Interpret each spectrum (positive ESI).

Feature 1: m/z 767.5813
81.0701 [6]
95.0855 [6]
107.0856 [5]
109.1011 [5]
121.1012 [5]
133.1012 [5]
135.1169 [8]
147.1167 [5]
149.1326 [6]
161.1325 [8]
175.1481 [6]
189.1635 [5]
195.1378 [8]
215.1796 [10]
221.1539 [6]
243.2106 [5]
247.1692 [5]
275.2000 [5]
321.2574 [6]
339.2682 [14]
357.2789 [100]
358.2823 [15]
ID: Tentatively CC(CCC(=O)OC1CCC2(C)C(CCC3C2CC(O)C2(C)C(C(C)CCC(=O)O)CCC32)C1)C1CCC2C3CCC4CC(O)CCC4(C)C3CC(O)C12C or a related isomer (C48H78O7, [M+H]+). Class: Steroids and steroid derivatives. Observed at 346 s.
Peak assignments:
  81.0701 C6H9+
  95.0855 C7H11+
  107.0856 C8H11+
  109.1011 C8H13+
  121.1012 C9H13+
  133.1012 C10H13+
  135.1169 C10H15+
  147.1167 C11H15+
  149.1326 C11H17+
  161.1325 C12H17+
  175.1481 C13H19+
  189.1635 C14H21+
  195.1378 C12H19O2+
  215.1796 C16H23+
  221.1539 C14H21O2+
  243.2106 C18H27+
  247.1692 C16H23O2+
  275.2000 C18H27O2+
  321.2574 C24H33+
  339.2682 C24H35O+
  357.2789 C24H37O2+

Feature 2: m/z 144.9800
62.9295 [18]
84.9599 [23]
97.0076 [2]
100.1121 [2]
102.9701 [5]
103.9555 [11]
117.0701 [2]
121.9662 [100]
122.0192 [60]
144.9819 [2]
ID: Reads as inorganic or metal-containing ion. Observed at 337 s.

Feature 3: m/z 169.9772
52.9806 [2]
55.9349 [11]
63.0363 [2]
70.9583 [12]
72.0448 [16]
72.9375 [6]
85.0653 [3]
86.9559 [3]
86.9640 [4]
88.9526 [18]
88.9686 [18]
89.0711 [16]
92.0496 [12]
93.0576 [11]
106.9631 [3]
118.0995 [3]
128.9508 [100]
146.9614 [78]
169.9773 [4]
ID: Reads as inorganic or metal-containing ion. Observed at 341 s.

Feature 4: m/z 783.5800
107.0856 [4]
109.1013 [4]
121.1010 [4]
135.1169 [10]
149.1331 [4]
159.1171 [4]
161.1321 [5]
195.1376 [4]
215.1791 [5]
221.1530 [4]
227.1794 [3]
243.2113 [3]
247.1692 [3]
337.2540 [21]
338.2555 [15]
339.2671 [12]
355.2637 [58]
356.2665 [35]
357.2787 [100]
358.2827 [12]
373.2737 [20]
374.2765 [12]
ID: Tentatively CC(CCC(=O)O)C1CCC2C3C(O)CC4CC(OC(=O)CCC(C)C5CCC6C7C(O)CC8CC(O)CCC8(C)C7CC(O)C56C)CCC4(C)C3CCC12C or a related isomer (C48H78O8, [M+H]+). Observed at 348 s.
Peak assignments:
  109.1013 C8H13+
  135.1169 C10H15+
  159.1171 C12H15+
  161.1321 C12H17+
  215.1791 C16H23+
  337.2540 C24H33O+
  339.2671 C24H35O+
  355.2637 C24H35O2+
  357.2787 C24H37O2+
  373.2737 C24H37O3+
Structure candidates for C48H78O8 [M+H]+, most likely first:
  CC(CCC(=O)O)C1CCC2C3C(O)CC4CC(OC(=O)CCC(C)C5CCC6C7C(O)CC8CC(O)CCC8(C)C7CC(O)C56C)CCC4(C)C3CCC12C, p=38%
  CC(CCC(=O)OC1CCC2(C)C(C1)CC(O)C1C2CC(O)C2(C)C(C(C)CCC(=O)O)CCC12)C1CCC2C3CCC4CC(O)CCC4(C)C3CC(O)C12C, p=10%
  CC(CCC(=O)OC1CCC2(C)C(C1)CC(O)C1C2CC(O)C2(C)C(C(C)CCC(=O)O)CCC12)C1CCC2C3C(O)CC4CC(O)CCC4(C)C3CCC12C, p=7%
  not listed, p=45%

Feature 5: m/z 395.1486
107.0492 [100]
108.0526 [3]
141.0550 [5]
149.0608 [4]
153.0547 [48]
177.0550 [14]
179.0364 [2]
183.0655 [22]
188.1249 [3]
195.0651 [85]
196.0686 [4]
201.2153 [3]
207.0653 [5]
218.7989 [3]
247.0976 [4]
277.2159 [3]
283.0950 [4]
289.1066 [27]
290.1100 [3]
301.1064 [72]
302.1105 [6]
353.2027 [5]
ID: Tentatively COc1cc(O)c(Cc2ccccc2O)c(O)c1C(=O)CCc1ccc(O)cc1 (C23H22O6, [M+H]+). Class: Diarylheptanoids. Observed at 337 s.
Peak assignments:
  107.0492 C7H7O+
  141.0550 C7H9O3+
  153.0547 C8H9O3+
  177.0550 C10H9O3+
  183.0655 C9H11O4+
  195.0651 C10H11O4+
  207.0653 C11H11O4+
  289.1066 C16H17O5+
  301.1064 C17H17O5+ (loss of C6H6O)
Structure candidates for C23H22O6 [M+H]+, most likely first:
  COc1cc(O)c(Cc2ccccc2O)c(O)c1C(=O)CCc1ccc(O)cc1, p=59%
  not listed, p=41%

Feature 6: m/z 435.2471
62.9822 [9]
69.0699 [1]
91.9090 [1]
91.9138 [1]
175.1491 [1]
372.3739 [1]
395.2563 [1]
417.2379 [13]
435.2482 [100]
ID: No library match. No confident formula. Losses from the precursor: H2O to 417.2379. Small ions: 69.0699 C5H9+. Observed at 347 s.

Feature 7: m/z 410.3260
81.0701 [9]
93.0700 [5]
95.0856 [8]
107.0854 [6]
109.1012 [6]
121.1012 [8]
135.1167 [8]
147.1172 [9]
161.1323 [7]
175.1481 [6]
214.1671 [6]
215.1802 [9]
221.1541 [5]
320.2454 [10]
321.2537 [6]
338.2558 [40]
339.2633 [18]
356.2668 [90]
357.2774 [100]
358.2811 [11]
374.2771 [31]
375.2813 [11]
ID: [M+NH4]+ of C24H40O4; probably Deoxycholic acid, CC(CCC(=O)O)C1CCC2C3CCC4CC(O)CCC4(C)C3CC(O)C12C or a near isomer. Some main peaks are unassigned, so the spectrum may be mixed. Observed at 346 s.

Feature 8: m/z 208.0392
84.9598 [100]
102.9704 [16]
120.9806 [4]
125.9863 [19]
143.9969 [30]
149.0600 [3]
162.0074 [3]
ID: Likely calcium adduct ion: CaC7H10N3O2+. Observed at 342 s.

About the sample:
Organism: Rattus norvegicus
Acquired on: Q Exactive
Preparation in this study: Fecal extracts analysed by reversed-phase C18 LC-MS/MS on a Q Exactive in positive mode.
Material: feces
Setting: normal light-dark cycle
Treatment: control diet
Study: ONR Primary - Rat - fecal
Keywords: ONR, Stool, metabolomics, sleep, GNPS
MassIVE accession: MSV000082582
